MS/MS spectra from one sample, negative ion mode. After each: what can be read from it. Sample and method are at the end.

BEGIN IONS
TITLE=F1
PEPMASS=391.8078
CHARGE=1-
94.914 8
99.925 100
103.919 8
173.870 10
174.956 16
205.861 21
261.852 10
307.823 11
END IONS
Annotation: Reads as inorganic or metal-containing ion. RT = 1.1 min Collision energy 40.

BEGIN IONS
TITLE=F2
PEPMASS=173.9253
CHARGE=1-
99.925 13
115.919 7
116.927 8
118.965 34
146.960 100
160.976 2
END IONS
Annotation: Reads as inorganic or metal-containing ion. RT = 1.1 min Collision energy 40.

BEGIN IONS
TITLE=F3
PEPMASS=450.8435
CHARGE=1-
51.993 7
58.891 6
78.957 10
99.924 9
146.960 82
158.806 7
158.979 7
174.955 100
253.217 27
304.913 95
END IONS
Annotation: Reads as inorganic or metal-containing ion. A better scan would help confirm this. RT = 1.1 min Collision energy 40.

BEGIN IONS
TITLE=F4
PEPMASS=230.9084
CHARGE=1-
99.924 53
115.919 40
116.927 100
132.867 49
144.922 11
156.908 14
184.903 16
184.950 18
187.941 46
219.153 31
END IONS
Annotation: Reads as inorganic or metal-containing ion. The spectrum may be mixed. RT = 1.1 min Collision energy 40.

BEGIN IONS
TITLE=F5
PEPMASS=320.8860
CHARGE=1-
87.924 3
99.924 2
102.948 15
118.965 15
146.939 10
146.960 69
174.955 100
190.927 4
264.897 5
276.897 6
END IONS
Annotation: Reads as inorganic or metal-containing ion. RT = 1.1 min Collision energy 40.

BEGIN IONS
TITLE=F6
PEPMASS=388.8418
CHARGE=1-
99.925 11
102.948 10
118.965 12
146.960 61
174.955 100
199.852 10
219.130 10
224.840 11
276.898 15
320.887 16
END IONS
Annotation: Reads as inorganic or metal-containing ion. The spectrum may be mixed. RT = 1.1 min Collision energy 40.

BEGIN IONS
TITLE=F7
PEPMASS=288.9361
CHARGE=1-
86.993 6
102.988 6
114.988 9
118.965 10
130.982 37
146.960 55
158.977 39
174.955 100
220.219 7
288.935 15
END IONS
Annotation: Reads as inorganic or metal-containing ion. RT = 1.1 min Collision energy 40.

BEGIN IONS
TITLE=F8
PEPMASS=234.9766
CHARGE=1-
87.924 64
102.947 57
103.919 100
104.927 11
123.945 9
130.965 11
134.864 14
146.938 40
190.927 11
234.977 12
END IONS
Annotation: Reads as inorganic or metal-containing ion. The spectrum may be mixed. RT = 1.1 min Collision energy 40.

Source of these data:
Species: Edwardsiella tarda
Instrument: Agilent 6470A
Preparation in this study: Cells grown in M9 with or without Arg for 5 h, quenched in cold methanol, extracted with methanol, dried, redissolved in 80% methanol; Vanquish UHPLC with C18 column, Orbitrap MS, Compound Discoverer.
Medium: M9 minimal medium
Time: 5 h
Treatment: control (no arginine)
Material: Bacterial cells
Strain: ATCC 15947
Title: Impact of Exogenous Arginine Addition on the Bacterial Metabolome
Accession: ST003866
